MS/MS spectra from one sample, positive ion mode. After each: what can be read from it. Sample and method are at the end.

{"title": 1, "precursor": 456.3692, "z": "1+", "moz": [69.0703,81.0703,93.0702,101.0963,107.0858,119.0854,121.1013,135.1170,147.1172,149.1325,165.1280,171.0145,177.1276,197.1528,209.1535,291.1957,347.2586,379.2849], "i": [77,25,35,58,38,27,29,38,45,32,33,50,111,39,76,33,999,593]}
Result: Tentative composition C26H50NO5+. This spectrum alone may not be enough to confirm it. Some main peaks are unassigned, so the spectrum may be mixed. RT = 697 s

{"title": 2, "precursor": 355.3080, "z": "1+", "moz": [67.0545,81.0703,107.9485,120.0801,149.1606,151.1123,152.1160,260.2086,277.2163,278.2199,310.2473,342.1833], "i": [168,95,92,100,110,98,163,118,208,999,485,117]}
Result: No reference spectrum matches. No confident formula. By mass alone: 151.1123 C10H15O+, 81.0703 C6H9+, 67.0545 C5H7+. RT = 702 s

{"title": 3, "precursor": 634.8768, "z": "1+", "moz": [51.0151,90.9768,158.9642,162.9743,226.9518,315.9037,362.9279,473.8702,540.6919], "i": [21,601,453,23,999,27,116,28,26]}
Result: Likely inorganic or metal-containing ion. RT = 791 s

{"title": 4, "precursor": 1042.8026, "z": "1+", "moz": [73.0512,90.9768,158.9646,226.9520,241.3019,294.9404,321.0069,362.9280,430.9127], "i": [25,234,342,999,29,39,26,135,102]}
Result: Reads as salt cluster ion (C15H11O26F6Na14+). RT = 839 s

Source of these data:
Acquired on: Q Exactive
Sample: method: reverse phase C18, positive ESI, Q Exactive; extract: methanol-water 1:1; material: Tomato
Title: Burger ingredients common human diet
Repository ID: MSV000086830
